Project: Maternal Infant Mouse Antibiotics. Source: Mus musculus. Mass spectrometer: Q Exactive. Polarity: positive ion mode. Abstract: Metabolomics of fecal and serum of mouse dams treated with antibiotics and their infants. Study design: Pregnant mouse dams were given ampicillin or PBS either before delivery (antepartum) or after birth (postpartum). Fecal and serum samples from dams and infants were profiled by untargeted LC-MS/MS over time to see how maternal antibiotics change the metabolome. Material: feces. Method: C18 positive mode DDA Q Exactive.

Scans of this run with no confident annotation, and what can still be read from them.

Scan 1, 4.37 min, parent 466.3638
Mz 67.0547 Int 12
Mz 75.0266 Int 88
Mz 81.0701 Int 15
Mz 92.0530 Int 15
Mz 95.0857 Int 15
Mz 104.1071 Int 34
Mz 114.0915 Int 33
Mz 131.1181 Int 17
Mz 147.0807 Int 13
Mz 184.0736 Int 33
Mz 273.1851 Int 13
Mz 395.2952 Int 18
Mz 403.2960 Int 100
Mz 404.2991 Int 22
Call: Low-mass fragments fit 131.1181 C6H15N2O+, 114.0915 C6H12NO+, 104.1071 C5H14NO+, 95.0857 C7H11+, 81.0701 C6H9+, 67.0547 C5H7+. Commonly read as 104.1071 (choline), though other structures fit. Formula: undetermined. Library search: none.

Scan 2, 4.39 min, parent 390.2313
Mz 67.0546 Int 32 C5H7+
Mz 79.0545 Int 53 C6H7+
Mz 81.0701 Int 56 C6H9+
Mz 93.0700 Int 95 C7H9+
Mz 95.0856 Int 48 C7H11+
Mz 107.0857 Int 75 C8H11+
Mz 109.1014 Int 26 C8H13+
Mz 121.1013 Int 90
Mz 133.1014 Int 33 C10H13+
Mz 135.1170 Int 100 C10H15+
Mz 149.0235 Int 30 C8H5O3+
Mz 149.1327 Int 56 C11H17+
Mz 159.1170 Int 25 C12H15+
Mz 291.2321 Int 85 C19H31O2+ (H5NO3S lost)
Call: Tentative composition C19H36NO5S+. This ion alone may not settle the call.

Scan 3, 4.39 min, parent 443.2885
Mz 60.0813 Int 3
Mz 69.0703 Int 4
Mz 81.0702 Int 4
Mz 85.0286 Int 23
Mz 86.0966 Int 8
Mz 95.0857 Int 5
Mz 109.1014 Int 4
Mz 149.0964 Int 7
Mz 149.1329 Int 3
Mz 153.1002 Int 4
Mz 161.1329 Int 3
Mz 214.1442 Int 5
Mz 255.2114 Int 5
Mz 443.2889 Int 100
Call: Low-mass fragments fit 161.1329 C12H17+, 149.1329 C11H17+, 149.0964 C10H13O+, 109.1014 C8H13+, 95.0857 C7H11+, 86.0966 C5H12N+, 85.0286 C4H5O2+, 81.0702 C6H9+, 69.0703 C5H9+, 60.0813 C3H10N+. Commonly read as 86.0966 (leucine or isoleucine immonium), 85.0286 (the acylcarnitine marker), though other structures fit. Ranked ion formulas (unconfirmed): C19H44N2O7P+, score 0.33. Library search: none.

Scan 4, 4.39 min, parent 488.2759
Mz 69.0703 Int 5 C5H9+
Mz 70.0655 Int 19 C4H8N+
Mz 86.0966 Int 96 C5H12N+
Mz 87.1000 Int 4
Mz 116.0708 Int 100 C5H10NO2+
Mz 117.0741 Int 5
Mz 165.0913 Int 6 C10H13O2+
Mz 205.1226 Int 4
Call: Tentative composition C26H38N3O6+. Class: Carboxylic acids and derivatives.

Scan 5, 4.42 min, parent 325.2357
Mz 57.0705 Int 5 C4H9+
Mz 69.0703 Int 13 C5H9+
Mz 81.0702 Int 17 C6H9+
Mz 83.0858 Int 14 C6H11+
Mz 95.0857 Int 22 C7H11+
Mz 97.1013 Int 6 C7H13+
Mz 107.0857 Int 6 C8H11+
Mz 109.1013 Int 18 C8H13+
Mz 121.1013 Int 13
Mz 123.1170 Int 9 C9H15+
Mz 135.1170 Int 8 C10H15+
Mz 137.1327 Int 6 C10H17+
Mz 307.2635 Int 5
Mz 325.2354 Int 100 C17H34NaO4+ (precursor)
Call: Tentative composition C17H34NaO4+.

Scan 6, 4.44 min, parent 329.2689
Mz 67.0547 Int 37 C5H7+
Mz 71.0859 Int 20 C5H11+
Mz 81.0702 Int 63 C6H9+
Mz 93.0700 Int 16 C7H9+
Mz 95.0857 Int 51 C7H11+
Mz 98.9843 Int 100
Mz 99.0806 Int 18 C6H11O+
Mz 109.1014 Int 28 C8H13+
Mz 113.0962 Int 14 C7H13O+
Mz 121.1014 Int 17
Mz 123.1170 Int 16 C9H15+
Mz 133.1013 Int 16 C10H13+
Mz 279.2323 Int 34 C18H31O2+ (CH6O2 lost)
Mz 294.3161 Int 22
Call: Composition C19H37O4+; not identified further.

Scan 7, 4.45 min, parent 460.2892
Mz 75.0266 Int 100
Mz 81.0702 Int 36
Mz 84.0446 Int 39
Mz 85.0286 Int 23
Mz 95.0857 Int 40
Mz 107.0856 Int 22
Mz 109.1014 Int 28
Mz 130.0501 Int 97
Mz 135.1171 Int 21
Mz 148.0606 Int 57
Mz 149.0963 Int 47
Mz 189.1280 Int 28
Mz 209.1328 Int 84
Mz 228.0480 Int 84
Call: Ranked ion formulas (unconfirmed): C27H42NO3S+, score 0.51. The first would be C27H41NO3S as [M+H]+. Assuming C27H42NO3S+: fragment formulas: 228.0480 C13H10NOS+, 209.1328 C16H17+, 189.1280 C13H17O+, 149.0963 C10H13O+, 135.1171 C10H15+, 130.0501 C5H8NO3+, 109.1014 C8H13+, 107.0856 C8H11+, 95.0857 C7H11+, 85.0286 C4H5O2+, 84.0446 C4H6NO+, 81.0702 C6H9+, 75.0266 C3H7S+. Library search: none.

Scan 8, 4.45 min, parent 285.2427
Mz 55.0548 Int 41 C4H7+
Mz 67.0546 Int 39 C5H7+
Mz 69.0703 Int 100 C5H9+
Mz 81.0701 Int 88 C6H9+
Mz 83.0858 Int 76 C6H11+
Mz 95.0857 Int 98 C7H11+
Mz 97.1013 Int 77 C7H13+
Mz 109.1014 Int 51 C8H13+
Mz 121.1013 Int 69
Mz 133.1014 Int 40 C10H13+
Mz 135.1170 Int 64 C10H15+
Mz 147.1170 Int 37 C11H15+
Mz 217.1954 Int 68 C16H25+ (CH8O3 lost)
Mz 235.2059 Int 42 C16H27O+ (CH6O2 lost)
Call: Composition C17H33O3+; not identified further. Class: Fatty Acyls.

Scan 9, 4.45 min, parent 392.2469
Mz 67.0546 Int 60 C5H7+
Mz 81.0701 Int 100 C6H9+
Mz 93.0700 Int 12 C7H9+
Mz 95.0857 Int 93 C7H11+
Mz 109.1014 Int 47 C8H13+
Mz 121.1013 Int 16
Mz 123.1170 Int 33 C9H15+
Mz 135.1170 Int 15 C10H15+
Mz 137.1327 Int 20 C10H17+
Mz 173.1327 Int 15 C13H17+
Mz 243.2111 Int 16 C18H27+
Mz 261.2217 Int 16 C18H29O+
Mz 293.2479 Int 39 C19H33O2+ (H5NO3S lost)
Mz 376.2600 Int 34
Call: C19H38NO5S+; most likely C19H34O5S as [M+NH4]+. No structure assigned.

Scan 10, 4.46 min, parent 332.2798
Mz 67.0547 Int 32 C5H7+
Mz 69.0703 Int 14 C5H9+
Mz 81.0701 Int 59 C6H9+
Mz 95.0856 Int 60 C7H11+
Mz 109.1013 Int 43 C8H13+
Mz 121.1013 Int 22
Mz 123.1170 Int 27 C9H15+
Mz 135.1170 Int 16 C10H15+
Mz 147.1170 Int 13 C11H15+
Mz 149.0599 Int 100
Mz 261.2216 Int 36 C18H29O+ (H9NO3 lost)
Mz 279.2323 Int 96 C18H31O2+ (2 H2O + NH3 lost)
Mz 280.2356 Int 19
Mz 297.2428 Int 32 C18H33O3+ (H2O + NH3 lost)
Call: C18H38NO4+; most likely C18H34O4 as [M+NH4]+. No structure assigned.

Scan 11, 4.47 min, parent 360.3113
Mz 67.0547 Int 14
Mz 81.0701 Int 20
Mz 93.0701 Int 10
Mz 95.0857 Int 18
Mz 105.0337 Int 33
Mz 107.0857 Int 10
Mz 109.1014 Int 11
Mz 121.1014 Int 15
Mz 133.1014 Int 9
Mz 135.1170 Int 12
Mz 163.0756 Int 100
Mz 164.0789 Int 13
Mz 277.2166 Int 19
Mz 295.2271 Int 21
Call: Tentative composition C20H42NO4+. This spectrum alone may not be enough to confirm it.

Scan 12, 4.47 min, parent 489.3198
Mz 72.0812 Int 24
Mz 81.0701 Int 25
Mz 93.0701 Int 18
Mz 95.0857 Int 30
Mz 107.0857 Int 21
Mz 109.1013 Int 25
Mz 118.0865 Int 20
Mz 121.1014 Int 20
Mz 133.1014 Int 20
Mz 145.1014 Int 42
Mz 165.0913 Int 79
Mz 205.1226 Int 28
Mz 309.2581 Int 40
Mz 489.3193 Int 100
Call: Low-mass fragments fit 165.0913 C10H13O2+, 145.1014 C11H13+, 133.1014 C10H13+, 118.0865 C5H12NO2+, 109.1013 C8H13+, 107.0857 C8H11+, 95.0857 C7H11+, 93.0701 C7H9+, 81.0701 C6H9+, 72.0812 C4H10N+. Formula: undetermined. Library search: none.

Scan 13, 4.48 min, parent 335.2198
Mz 67.0546 Int 1 C5H7+
Mz 69.0703 Int 2 C5H9+
Mz 81.0701 Int 2 C6H9+
Mz 93.0700 Int 1 C7H9+
Mz 95.0493 Int 1 C6H7O+
Mz 95.0856 Int 3 C7H11+
Mz 107.0856 Int 2 C8H11+
Mz 109.1013 Int 1 C8H13+
Mz 121.0648 Int 1 C8H9O+
Mz 121.1013 Int 2
Mz 133.1013 Int 1 C10H13+
Mz 145.1013 Int 1 C11H13+
Mz 317.2098 Int 1 C18H30NaO3+ (H2O lost)
Mz 335.2197 Int 100 C18H32NaO4+ (precursor)
Call: Tentative composition C18H32NaO4+. A better scan would help confirm this.

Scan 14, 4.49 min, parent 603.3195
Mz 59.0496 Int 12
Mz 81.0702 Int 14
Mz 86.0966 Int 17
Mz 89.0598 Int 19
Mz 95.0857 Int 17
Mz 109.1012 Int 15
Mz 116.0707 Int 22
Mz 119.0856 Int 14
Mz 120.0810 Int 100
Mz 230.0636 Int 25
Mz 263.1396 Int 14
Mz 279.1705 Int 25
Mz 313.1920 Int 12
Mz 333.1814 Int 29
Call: Low-mass fragments fit 120.0810 C8H10N+, 119.0856 C9H11+, 116.0707 C5H10NO2+, 109.1012 C8H13+, 95.0857 C7H11+, 89.0598 C4H9O2+, 86.0966 C5H12N+, 81.0702 C6H9+, 59.0496 C3H7O+. Commonly read as 120.0810 (phenylalanine immonium), 89.0598 (polyethylene glycol unit), 86.0966 (leucine or isoleucine immonium), though other structures fit. Formula: undetermined. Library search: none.

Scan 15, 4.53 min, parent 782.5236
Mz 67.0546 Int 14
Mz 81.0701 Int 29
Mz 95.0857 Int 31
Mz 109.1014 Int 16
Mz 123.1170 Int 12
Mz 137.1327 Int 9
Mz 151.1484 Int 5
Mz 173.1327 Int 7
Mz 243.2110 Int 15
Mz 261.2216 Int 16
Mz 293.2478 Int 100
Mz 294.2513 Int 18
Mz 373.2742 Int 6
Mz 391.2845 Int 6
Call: Low-mass fragments fit 173.1327 C13H17+, 151.1484 C11H19+, 137.1327 C10H17+, 123.1170 C9H15+, 109.1014 C8H13+, 95.0857 C7H11+, 81.0701 C6H9+, 67.0546 C5H7+. Formula: undetermined. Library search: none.

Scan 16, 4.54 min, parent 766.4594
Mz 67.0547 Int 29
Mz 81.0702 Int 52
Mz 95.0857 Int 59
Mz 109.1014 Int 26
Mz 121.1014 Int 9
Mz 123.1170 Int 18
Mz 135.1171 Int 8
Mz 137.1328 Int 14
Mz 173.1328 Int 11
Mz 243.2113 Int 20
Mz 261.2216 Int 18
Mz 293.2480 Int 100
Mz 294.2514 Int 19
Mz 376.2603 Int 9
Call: Low-mass fragments fit 173.1328 C13H17+, 137.1328 C10H17+, 135.1171 C10H15+, 123.1170 C9H15+, 109.1014 C8H13+, 95.0857 C7H11+, 81.0702 C6H9+, 67.0547 C5H7+. Formula: undetermined. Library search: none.

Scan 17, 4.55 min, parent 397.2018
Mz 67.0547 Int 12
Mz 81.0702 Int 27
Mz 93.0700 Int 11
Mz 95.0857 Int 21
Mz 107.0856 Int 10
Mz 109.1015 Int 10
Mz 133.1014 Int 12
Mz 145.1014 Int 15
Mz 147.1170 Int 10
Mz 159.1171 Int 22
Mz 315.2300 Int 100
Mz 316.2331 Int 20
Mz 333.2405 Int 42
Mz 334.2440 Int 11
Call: Tentative composition C24H29O5+. This ion alone may not settle the call.

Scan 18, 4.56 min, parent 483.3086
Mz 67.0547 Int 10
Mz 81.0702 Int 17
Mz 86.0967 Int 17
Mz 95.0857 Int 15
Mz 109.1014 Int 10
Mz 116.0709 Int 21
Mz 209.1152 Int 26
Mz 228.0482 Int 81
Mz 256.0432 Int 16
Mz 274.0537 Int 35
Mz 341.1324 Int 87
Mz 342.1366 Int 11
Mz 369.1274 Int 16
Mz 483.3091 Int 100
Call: Low-mass fragments fit 116.0709 C5H10NO2+, 109.1014 C8H13+, 95.0857 C7H11+, 86.0967 C5H12N+, 81.0702 C6H9+, 67.0547 C5H7+. Commonly read as 86.0967 (leucine or isoleucine immonium), though other structures fit. Formula: undetermined. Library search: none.

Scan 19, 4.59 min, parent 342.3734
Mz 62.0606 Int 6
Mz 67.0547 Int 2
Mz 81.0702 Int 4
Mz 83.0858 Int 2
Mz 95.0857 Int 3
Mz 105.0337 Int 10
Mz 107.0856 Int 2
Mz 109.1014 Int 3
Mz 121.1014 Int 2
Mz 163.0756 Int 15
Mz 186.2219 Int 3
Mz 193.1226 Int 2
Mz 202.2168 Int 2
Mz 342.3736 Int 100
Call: Tentative composition C22H48NO+. A better scan would help confirm this.

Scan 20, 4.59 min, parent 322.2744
Mz 62.0606 Int 100 C2H8NO+
Mz 67.0547 Int 8 C5H7+
Mz 81.0702 Int 20 C6H9+
Mz 93.0700 Int 11 C7H9+
Mz 95.0493 Int 13 C6H7O+
Mz 95.0856 Int 17 C7H11+
Mz 107.0856 Int 10 C8H11+
Mz 109.1014 Int 11 C8H13+
Mz 121.1014 Int 10
Mz 123.1169 Int 7 C9H15+
Mz 135.1170 Int 8 C10H15+
Mz 149.1328 Int 6 C11H17+
Mz 199.1694 Int 7 C12H23O2+
Mz 322.2744 Int 10 C20H36NO2+ (precursor)
Call: A weak lead: NAE 18:3, C20H35NO2, [M+H]+.

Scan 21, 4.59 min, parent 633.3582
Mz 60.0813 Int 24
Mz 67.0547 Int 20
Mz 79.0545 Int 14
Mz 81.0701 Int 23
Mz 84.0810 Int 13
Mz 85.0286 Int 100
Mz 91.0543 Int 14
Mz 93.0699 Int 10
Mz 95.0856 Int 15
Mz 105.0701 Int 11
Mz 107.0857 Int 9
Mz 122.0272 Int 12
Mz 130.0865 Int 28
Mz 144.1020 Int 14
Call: Low-mass fragments fit 144.1020 C7H14NO2+, 130.0865 C6H12NO2+, 107.0857 C8H11+, 105.0701 C8H9+, 95.0856 C7H11+, 93.0699 C7H9+, 91.0543 C7H7+, 85.0286 C4H5O2+, 84.0810 C5H10N+, 81.0701 C6H9+, 79.0545 C6H7+, 67.0547 C5H7+, 60.0813 C3H10N+. Commonly read as 85.0286 (the acylcarnitine marker), though other structures fit. Ranked ion formulas (unconfirmed): C34H53N2O7S+, score 0.16. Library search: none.

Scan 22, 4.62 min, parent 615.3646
Mz 146.0602 Int 19 C9H8NO+
Mz 162.0551 Int 80 C9H8NO2+
Mz 163.0584 Int 7
Mz 190.0500 Int 36 C10H8NO3+
Mz 191.0534 Int 4
Mz 208.0606 Int 100 C10H10NO4+
Mz 209.0641 Int 10
Mz 355.2635 Int 19 C24H35O2+
Mz 356.2670 Int 5
Call: Tentative composition C34H51N2O8+. Class: Steroids and steroid derivatives.

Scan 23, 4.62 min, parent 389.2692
Mz 72.0811 Int 22
Mz 81.0701 Int 18 C6H9+
Mz 95.0856 Int 17 C7H11+
Mz 114.0915 Int 100
Mz 119.0857 Int 17 C9H11+
Mz 126.0221 Int 57
Mz 131.1181 Int 85
Mz 145.1013 Int 18 C11H13+
Mz 147.1170 Int 46 C11H15+
Mz 149.0235 Int 32 C8H5O3+
Mz 175.1482 Int 16 C13H19+
Mz 259.2059 Int 20 C18H27O+
Mz 325.2528 Int 55 C23H33O+ (CH2O2 + H2O lost)
Mz 371.2583 Int 29 C24H35O3+ (H2O lost)
Call: C24H37O4+; most likely C24H36O4 as [M+H]+. No structure assigned.
Candidates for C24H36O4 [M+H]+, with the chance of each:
3,12-Diketocholanic acid, CC(CCC(=O)O)C1CCC2C3CCC4CC(=O)CCC4(C)C3CC(=O)C12C, p=24%
CC(CCC(=O)O)C1CCC2C3CCC4CCC(=O)C(=O)C4(C)C3CCC12C, p=4%
3beta-Hydroxy-19-oxochol-5-en-24-oic Acid, CC(CCC(=O)O)C1CCC2C3CC=C4CC(O)CCC4(C=O)C3CCC12C, p=4%
something else, p=68%

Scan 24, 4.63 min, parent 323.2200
Mz 62.0605 Int 43
Mz 67.0546 Int 11 C5H7+
Mz 79.0545 Int 10 C6H7+
Mz 81.0701 Int 21 C6H9+
Mz 93.0700 Int 17 C7H9+
Mz 95.0857 Int 18 C7H11+
Mz 107.0857 Int 13 C8H11+
Mz 109.1014 Int 11 C8H13+
Mz 111.0806 Int 10 C7H11O+
Mz 119.0857 Int 10 C9H11+
Mz 121.1013 Int 12
Mz 199.1694 Int 11 C12H23O2+
Mz 273.1852 Int 24
Mz 323.2198 Int 100 C17H32NaO4+ (precursor)
Call: C17H32NaO4+; most likely C17H32O4 as [M+Na]+. No structure assigned. Class: Fatty Acyls. This ion alone may not settle the call.

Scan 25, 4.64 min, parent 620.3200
Mz 67.0546 Int 6 C5H7+
Mz 81.0702 Int 12 C6H9+
Mz 83.0856 Int 6 C6H11+
Mz 93.0702 Int 5 C7H9+
Mz 95.0856 Int 11 C7H11+
Mz 99.9821 Int 5
Mz 104.1066 Int 5 C5H14NO+
Mz 109.1012 Int 5 C8H13+
Mz 121.1014 Int 7
Mz 159.1171 Int 7 C12H15+
Mz 230.0428 Int 100 C5H13NO7P+
Mz 231.0466 Int 7
Mz 509.1267 Int 5
Mz 564.3559 Int 5
Call: Tentative composition C29H51NO11P+. This ion alone may not settle the call.

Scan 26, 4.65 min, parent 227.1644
Mz 55.0548 Int 32 C4H7+
Mz 67.0547 Int 52 C5H7+
Mz 69.0703 Int 43 C5H9+
Mz 81.0701 Int 100 C6H9+
Mz 83.0857 Int 49 C6H11+
Mz 90.9768 Int 98
Mz 93.0699 Int 46 C7H9+
Mz 95.0856 Int 95 C7H11+
Mz 107.0857 Int 49 C8H11+
Mz 109.1014 Int 49 C8H13+
Mz 121.1014 Int 51
Mz 135.1169 Int 47 C10H15+ (C3H8O3 lost)
Mz 149.1328 Int 61 C11H17+ (C2H6O3 lost)
Mz 151.1483 Int 33 C11H19+ (C2H4O3 lost)
Call: C13H23O3+; most likely C13H22O3 as [M+H]+. No structure assigned.

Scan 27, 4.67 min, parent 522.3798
Mz 60.0813 Int 11 C3H10N+
Mz 75.0267 Int 18
Mz 81.0702 Int 11 C6H9+
Mz 85.0286 Int 48 C4H5O2+
Mz 104.1071 Int 12 C5H14NO+
Mz 109.1014 Int 9 C8H13+
Mz 123.0442 Int 30 C7H7O2+
Mz 123.1170 Int 9 C9H15+
Mz 126.0221 Int 16
Mz 149.0966 Int 9 C10H13O+
Mz 150.0586 Int 20
Mz 165.0912 Int 100 C10H13O2+
Mz 184.0734 Int 9
Mz 522.3792 Int 9 C30H52NO6+ (precursor)
Call: C30H52NO6+; most likely C30H51NO6 as [M+H]+. No structure assigned. A better scan would help confirm this.
Candidates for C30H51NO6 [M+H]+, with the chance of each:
C[N+](C)(C)CC(CC(=O)[O-])OC(=O)CCCCCCCCCCCCCCCCc1cc(O)cc(O)c1 (in silico), p=10%
CC(CCCCCCCCCCCCCCc1cc(O)cc(O)c1)C(=O)OC(CC(=O)[O-])C[N+](C)(C)C (in silico), p=3%
something else, p=87%

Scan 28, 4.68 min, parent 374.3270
Mz 67.0547 Int 60 C5H7+
Mz 81.0701 Int 85 C6H9+
Mz 91.0543 Int 30 C7H7+
Mz 93.0701 Int 27 C7H9+
Mz 95.0857 Int 100 C7H11+
Mz 107.0856 Int 30 C8H11+
Mz 109.1013 Int 50 C8H13+
Mz 118.0499 Int 44
Mz 121.1013 Int 32
Mz 155.1068 Int 32 C9H15O2+
Mz 173.1175 Int 28 C9H17O3+
Mz 193.1225 Int 32 C12H17O2+
Mz 275.2009 Int 29
Mz 295.2268 Int 60
Call: Tentative composition C21H44NO4+.

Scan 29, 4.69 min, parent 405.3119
Mz 69.0703 Int 28 C5H9+
Mz 72.0812 Int 28 C4H10N+
Mz 81.0701 Int 33 C6H9+
Mz 95.0856 Int 42 C7H11+
Mz 114.0915 Int 85 C6H12NO+
Mz 131.1181 Int 49 C6H15N2O+
Mz 149.0962 Int 25 C10H13O+
Mz 151.0756 Int 64 C9H11O2+
Mz 163.0755 Int 29 C10H11O2+
Mz 191.1069 Int 28 C12H15O2+
Mz 335.2373 Int 33
Mz 353.2480 Int 100
Mz 371.2585 Int 75
Mz 405.3120 Int 73 C24H41N2O3+ (precursor)
Call: Tentative composition C24H41N2O3+. This ion alone may not settle the call.
